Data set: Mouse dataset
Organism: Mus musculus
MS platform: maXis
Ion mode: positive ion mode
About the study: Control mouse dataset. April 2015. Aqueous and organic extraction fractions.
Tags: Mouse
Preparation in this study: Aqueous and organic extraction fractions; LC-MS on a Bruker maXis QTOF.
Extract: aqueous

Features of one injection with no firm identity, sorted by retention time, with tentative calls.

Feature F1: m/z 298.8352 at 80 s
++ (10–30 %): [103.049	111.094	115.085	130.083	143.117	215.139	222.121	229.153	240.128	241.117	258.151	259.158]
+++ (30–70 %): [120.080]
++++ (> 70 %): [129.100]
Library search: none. Formula: undetermined.

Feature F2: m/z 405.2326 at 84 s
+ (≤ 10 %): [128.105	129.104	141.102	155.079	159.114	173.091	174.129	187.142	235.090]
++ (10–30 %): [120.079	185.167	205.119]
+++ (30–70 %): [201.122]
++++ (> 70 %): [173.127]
Tentatively CC(C)CC(NC(=O)C(NC(=O)C(N)CO)C(C)C)C(=O)NC(CO)C(=O)O or a related isomer (C17H32N4O7, [M+H]+). Class: Polypeptides. This scan alone may not settle the call. Estimated probability 0.51.
Peak formulas, by exact mass: 128.105 C7H14NO+; 141.102 C7H13N2O+; 173.091 C7H13N2O3+; 173.127 C8H17N2O2+; 201.122 C9H17N2O3+; 205.119 C11H15N3O+•; 235.090 C8H15N2O6+

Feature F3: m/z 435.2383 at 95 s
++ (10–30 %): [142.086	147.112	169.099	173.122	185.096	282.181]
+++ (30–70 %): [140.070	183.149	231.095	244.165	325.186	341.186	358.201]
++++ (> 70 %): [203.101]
Reads as magnesium adduct ion (MgC15H38N3O8Na+). Estimated probability 0.59.

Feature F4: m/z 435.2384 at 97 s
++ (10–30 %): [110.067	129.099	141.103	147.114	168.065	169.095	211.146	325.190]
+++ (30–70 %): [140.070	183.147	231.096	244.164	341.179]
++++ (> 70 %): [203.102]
Reads as magnesium adduct ion (MgC15H38N3O8Na+). Estimated probability 0.59.

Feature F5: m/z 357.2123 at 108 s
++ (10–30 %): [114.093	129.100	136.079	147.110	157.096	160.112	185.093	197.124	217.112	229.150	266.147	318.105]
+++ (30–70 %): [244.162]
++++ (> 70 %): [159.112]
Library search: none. Formula: undetermined. Neutral losses: C3H9NO2 to 266.147. Low-mass fragments fit 160.112 C11H14N+.

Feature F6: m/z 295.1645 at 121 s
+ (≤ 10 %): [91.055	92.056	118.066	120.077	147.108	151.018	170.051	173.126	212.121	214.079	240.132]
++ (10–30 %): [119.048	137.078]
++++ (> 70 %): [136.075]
Likely H-Tyr-Leu-OH, CC(C)CC(NC(=O)C(N)Cc1ccc(O)cc1)C(=O)O or a close isomer (C15H22N2O4, [M+H]+). Class: Carboxylic acids and derivatives. This scan alone may not settle the call. Estimated probability 0.88.
Ranked candidates for C15H22N2O4 [M+H]+: H-Tyr-Leu-OH, CC(C)CC(NC(=O)C(N)Cc1ccc(O)cc1)C(=O)O (36%); H-Tyr-Ile-OH, CCC(C)C(NC(=O)C(N)Cc1ccc(O)cc1)C(=O)O (8%); not listed (56%)
Peak formulas, by exact mass: 119.048 C8H7O+; 136.075 C8H10NO+

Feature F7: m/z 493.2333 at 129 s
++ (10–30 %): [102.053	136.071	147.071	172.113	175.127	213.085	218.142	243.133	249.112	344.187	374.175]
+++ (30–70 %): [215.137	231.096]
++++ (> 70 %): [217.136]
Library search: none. Formula: undetermined. Low-mass fragments fit 102.053 C4H8NO2+.

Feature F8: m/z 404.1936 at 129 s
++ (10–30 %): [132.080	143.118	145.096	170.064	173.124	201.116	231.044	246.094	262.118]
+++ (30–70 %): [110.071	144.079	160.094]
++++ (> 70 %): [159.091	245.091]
Tentative composition C19H26N5O5+. This scan alone may not settle the call. Estimated probability 0.54.
Ranked candidates for C19H25N5O5 [M+H]+: CC(N)C(=O)NC(C)C(=O)NC(Cc1c[nH]c2ccccc12)C(=O)NCC(=O)O (in silico) (10%); not listed (90%)
Peak formulas, by exact mass: 110.071 C5H8N3+; 132.080 C9H10N+; 143.118 C7H15N2O+; 144.079 C10H10N+; 145.096 C6H13N2O2+; 159.091 C10H11N2+; 245.091 C13H13N2O3+; 262.118 C13H16N3O3+

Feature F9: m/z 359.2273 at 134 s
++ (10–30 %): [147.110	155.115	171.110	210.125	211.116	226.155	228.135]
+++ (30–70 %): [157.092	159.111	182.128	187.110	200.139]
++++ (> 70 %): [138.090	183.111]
Tentative composition C16H31N4O5+. This scan alone may not settle the call. Estimated probability 0.70.
Ranked candidates for C16H30N4O5 [M+H]+: Gln-Val-Leu, CC(C)CC(NC(=O)C(NC(=O)C(N)CCC(N)=O)C(C)C)C(=O)O (23%); Gln-Val-Ile, CCC(C)C(NC(=O)C(NC(=O)C(N)CCC(N)=O)C(C)C)C(=O)O (7%); not listed (70%)
Peak formulas, by exact mass: 138.090 C8H12NO+; 159.111 C7H15N2O2+; 182.128 C9H16N3O+; 183.111 C9H15N2O2+; 187.110 C13H15O+; 200.139 C9H18N3O2+; 210.125 C12H18O3+•; 211.116 C9H15N4O2+

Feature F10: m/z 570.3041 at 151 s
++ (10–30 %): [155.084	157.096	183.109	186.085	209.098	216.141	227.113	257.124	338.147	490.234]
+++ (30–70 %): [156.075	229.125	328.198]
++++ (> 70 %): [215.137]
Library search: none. Formula: undetermined. Low-mass fragments fit 156.075 C6H10N3O2+.

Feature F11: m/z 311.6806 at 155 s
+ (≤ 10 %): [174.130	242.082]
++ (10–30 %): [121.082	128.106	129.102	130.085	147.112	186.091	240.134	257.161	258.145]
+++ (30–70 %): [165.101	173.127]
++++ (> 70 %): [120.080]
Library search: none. Formula: undetermined.

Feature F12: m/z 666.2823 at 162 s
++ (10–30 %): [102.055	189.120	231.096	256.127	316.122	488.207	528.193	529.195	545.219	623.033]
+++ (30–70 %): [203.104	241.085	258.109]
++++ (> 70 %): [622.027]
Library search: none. Formula: undetermined. Low-mass fragments fit 102.055 C4H8NO2+.

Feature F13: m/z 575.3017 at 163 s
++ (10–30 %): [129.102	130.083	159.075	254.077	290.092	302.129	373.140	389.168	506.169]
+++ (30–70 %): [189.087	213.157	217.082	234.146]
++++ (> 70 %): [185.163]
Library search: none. Formula: undetermined. Low-mass fragments fit 159.075 C6H11N2O3+.

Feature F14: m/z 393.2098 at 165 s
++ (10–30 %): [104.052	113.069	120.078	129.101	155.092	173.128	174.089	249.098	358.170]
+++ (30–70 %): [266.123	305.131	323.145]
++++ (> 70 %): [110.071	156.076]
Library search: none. Formula: undetermined. Neutral losses: H2O + NH3 to 358.170.

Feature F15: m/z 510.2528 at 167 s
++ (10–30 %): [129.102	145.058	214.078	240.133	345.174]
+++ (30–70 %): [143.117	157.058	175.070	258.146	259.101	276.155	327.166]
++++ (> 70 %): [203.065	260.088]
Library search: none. Formula: undetermined. Low-mass fragments fit 143.117 C7H15N2O+.

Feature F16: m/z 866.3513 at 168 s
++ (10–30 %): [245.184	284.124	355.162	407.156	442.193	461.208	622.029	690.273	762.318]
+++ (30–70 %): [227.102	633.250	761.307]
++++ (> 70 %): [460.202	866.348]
Tentative composition C36H52N9O16+. Estimated probability 0.65.
Peak formulas, by exact mass: 245.184 C12H25N2O3+; 761.307 C33H45N8O13+; 866.348 precursor

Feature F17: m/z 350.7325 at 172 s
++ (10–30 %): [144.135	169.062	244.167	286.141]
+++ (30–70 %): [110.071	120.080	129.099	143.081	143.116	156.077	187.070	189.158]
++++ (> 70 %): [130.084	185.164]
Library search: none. Formula: undetermined. Low-mass fragments fit 120.080 C8H10N+.

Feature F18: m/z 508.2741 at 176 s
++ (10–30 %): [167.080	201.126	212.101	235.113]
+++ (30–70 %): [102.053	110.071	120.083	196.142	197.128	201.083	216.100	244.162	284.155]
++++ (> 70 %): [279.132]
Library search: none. Formula: undetermined.

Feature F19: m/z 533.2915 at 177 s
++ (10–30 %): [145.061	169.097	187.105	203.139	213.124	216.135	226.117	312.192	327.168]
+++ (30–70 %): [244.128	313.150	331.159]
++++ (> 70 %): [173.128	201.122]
C22H41N6O9+; most likely C22H40N6O9 as [M+H]+. No structure assigned. Estimated probability 0.74.
Peak formulas, by exact mass: 145.061 C8H7N3+•; 169.097 C8H13N2O2+; 173.128 C8H17N2O2+; 201.122 C9H17N2O3+; 203.139 C9H19N2O3+; 213.124 C10H17N2O3+; 226.117 C10H16N3O3+; 244.128 C10H18N3O4+; 327.168 C19H23N2O3+; 331.159 C13H23N4O6+

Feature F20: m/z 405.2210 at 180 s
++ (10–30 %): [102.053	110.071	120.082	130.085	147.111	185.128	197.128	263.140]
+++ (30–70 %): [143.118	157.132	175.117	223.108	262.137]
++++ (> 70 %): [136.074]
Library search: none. Formula: undetermined. Low-mass fragments fit 147.111 C6H15N2O2+, 143.118 C7H15N2O+, 102.053 C4H8NO2+.

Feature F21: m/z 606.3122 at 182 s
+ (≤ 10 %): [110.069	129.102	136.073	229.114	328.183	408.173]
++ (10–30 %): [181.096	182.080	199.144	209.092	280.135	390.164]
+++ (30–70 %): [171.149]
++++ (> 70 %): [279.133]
C29H44N5O9+; most likely C29H43N5O9 as [M+H]+. No structure assigned. Estimated probability 0.85.
Ranked candidates for C29H43N5O9 [M+H]+: CC(C)C(N)C(=O)NC(C(=O)NC(CCC(=O)O)C(=O)N1CCCC1C(=O)NC(Cc1ccc(O)cc1)C(=O)O)C(C)C (in silico) (17%); CC(C)CC(NC(=O)C(C)(C)N)C(=O)NC(CCC(=O)O)C(=O)N1CCCC1C(=O)NC(Cc1ccc(O)cc1)C(=O)O (in silico) (4%); not listed (79%)
Peak formulas, by exact mass: 171.149 C9H19N2O+; 181.096 C9H13N2O2+; 182.080 C9H12NO3+; 199.144 C10H19N2O2+; 209.092 C10H13N2O3+; 229.114 C5H17N4O6+; 279.133 C14H19N2O4+; 390.164 C19H24N3O6+; 408.173 C19H26N3O7+

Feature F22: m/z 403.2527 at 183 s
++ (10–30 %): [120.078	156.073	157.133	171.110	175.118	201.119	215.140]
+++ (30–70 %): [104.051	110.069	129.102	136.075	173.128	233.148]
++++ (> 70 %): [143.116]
C18H35N4O6+; most likely C18H34N4O6 as [M+H]+. No structure assigned. This scan alone may not settle the call. Estimated probability 0.73.
Peak formulas, by exact mass: 136.075 C8H10NO+; 143.116 C7H15N2O+; 157.133 C8H17N2O+; 173.128 C8H17N2O2+; 175.118 C6H15N4O2+; 233.148 C10H21N2O4+

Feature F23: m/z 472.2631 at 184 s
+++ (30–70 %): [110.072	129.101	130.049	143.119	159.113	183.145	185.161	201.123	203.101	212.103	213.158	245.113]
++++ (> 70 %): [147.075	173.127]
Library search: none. Formula: undetermined. Low-mass fragments fit 147.075 C5H11N2O3+, 130.049 C5H8NO3+.

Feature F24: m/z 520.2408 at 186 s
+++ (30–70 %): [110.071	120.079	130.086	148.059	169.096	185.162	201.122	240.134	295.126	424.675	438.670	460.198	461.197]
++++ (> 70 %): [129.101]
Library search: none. Formula: undetermined. Low-mass fragments fit 130.086 C6H12NO2+.

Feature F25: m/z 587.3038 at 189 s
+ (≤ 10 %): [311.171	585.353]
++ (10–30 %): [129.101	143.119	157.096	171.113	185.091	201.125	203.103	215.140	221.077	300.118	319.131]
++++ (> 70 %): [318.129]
C25H43N6O10+; most likely C25H42N6O10 as [M+H]+. No structure assigned. Class: Carboxylic acids and derivatives. This scan alone may not settle the call. Estimated probability 0.87.
Peak formulas, by exact mass: 157.096 C7H13N2O2+; 171.113 C8H15N2O2+; 185.091 C8H13N2O3+; 201.125 C14H17O+; 215.140 C13H17N3+•; 300.118 C12H18N3O6+; 311.171 C14H23N4O4+; 318.129 C12H20N3O7+

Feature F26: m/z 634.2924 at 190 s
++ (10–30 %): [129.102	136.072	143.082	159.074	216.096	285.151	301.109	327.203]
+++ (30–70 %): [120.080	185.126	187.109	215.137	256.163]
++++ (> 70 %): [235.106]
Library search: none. Formula: undetermined. Low-mass fragments fit 120.080 C8H10N+.

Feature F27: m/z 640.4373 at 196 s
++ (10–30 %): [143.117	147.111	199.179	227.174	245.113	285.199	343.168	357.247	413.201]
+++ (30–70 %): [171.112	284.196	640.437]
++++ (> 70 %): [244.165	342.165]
Tentative composition C31H58N7O7+. Estimated probability 0.69.
Peak formulas, by exact mass: 143.117 C7H15N2O+; 147.111 C6H15N2O2+; 171.112 C8H15N2O2+; 199.179 C11H23N2O+; 227.174 C12H23N2O2+; 244.165 C11H22N3O3+; 284.196 C14H26N3O3+; 357.247 C17H33N4O4+; 413.201 C18H29N4O7+; 640.437 precursor

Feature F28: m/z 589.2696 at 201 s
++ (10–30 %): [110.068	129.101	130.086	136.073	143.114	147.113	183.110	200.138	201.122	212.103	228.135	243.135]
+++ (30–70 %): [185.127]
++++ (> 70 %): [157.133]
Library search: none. Formula: undetermined. Low-mass fragments fit 130.086 C6H12NO2+.

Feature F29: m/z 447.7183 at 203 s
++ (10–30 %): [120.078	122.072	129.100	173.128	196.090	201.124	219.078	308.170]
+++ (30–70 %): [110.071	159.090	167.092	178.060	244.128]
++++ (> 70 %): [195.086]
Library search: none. Formula: undetermined. Low-mass fragments fit 159.090 C10H11N2+.
